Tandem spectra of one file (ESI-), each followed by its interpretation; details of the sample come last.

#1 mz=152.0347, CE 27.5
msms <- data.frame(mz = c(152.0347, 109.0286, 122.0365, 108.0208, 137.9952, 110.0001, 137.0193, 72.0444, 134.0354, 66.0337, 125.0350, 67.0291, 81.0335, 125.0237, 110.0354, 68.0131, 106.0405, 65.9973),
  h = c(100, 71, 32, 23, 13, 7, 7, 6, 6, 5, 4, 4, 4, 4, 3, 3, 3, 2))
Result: Neutral losses: HNCO to 109.0286. Low-mass fragments fit 122.0365 C5H4N3O-, 108.0208 C4H2N3O-. No confident formula. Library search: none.

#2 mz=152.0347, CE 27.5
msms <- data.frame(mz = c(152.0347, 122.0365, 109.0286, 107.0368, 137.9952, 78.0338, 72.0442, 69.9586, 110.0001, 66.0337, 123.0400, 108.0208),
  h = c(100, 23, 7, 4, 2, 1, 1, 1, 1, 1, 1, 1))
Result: Neutral losses: HNCO to 109.0286. Low-mass fragments fit 122.0365 C5H4N3O-, 107.0368 C4H3N4-. No confident formula. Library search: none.

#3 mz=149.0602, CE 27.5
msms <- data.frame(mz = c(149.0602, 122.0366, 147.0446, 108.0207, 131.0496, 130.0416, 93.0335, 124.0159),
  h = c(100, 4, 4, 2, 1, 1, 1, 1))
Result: Neutral losses: H2O to 131.0496. Low-mass fragments fit 122.0366 C5H4N3O-, 108.0207 C4H2N3O-. No confident formula. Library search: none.

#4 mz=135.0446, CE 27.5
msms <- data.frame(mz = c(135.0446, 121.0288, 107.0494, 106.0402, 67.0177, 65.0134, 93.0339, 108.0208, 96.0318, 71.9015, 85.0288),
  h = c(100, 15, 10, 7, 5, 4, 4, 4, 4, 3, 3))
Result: Neutral losses: CO to 107.0494, C2H2O to 93.0339. Low-mass fragments fit 108.0208 C4H2N3O-. No confident formula. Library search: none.

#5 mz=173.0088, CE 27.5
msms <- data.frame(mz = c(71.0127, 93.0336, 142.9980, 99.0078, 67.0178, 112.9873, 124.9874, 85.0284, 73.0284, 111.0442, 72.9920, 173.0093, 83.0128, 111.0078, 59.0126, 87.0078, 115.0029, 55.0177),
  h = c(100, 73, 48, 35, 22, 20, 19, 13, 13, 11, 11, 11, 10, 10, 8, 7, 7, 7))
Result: Composition C6H5O6-; not identified further.

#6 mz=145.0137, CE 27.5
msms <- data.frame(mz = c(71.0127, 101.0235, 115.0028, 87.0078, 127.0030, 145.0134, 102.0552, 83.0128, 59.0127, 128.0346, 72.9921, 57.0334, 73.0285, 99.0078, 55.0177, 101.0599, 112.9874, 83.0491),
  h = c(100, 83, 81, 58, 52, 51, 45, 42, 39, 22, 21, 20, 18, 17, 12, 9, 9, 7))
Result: Best ion formula, uncertain: C5H5O5-. This spectrum alone may not be enough to confirm it.

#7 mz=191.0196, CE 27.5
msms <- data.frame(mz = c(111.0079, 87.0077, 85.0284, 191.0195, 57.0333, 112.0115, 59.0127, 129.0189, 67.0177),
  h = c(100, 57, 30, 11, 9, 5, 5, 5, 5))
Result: Best ion formula, uncertain: C6H7O7-. This spectrum alone may not be enough to confirm it.

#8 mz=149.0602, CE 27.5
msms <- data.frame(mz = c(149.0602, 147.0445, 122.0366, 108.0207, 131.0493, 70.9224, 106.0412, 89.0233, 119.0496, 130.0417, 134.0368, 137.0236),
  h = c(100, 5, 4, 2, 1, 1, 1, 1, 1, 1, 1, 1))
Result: Neutral losses: H2O to 131.0493, CH2O to 119.0496. Low-mass fragments fit 108.0207 C4H2N3O-, 106.0412 C5H4N3-. No confident formula. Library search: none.

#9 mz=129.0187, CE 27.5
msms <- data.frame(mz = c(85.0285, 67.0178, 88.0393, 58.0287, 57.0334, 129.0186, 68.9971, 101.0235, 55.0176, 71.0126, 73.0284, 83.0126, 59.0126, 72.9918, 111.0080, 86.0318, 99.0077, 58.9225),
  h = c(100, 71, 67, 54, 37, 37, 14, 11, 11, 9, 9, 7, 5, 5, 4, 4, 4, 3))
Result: Neutral losses: CO to 101.0235, CO2 to 85.0285, C2H4O2 to 68.9971, C2H2O3 to 55.0176. No confident formula. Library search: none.

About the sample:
Species named by the depositors: Lespedeza thunbergii subsp. Formosa
MS platform: Q Exactive
Dataset: Reference metabolome of Lespedeza thunbergii subsp. Formosa, several tissues, redundant spectra removed
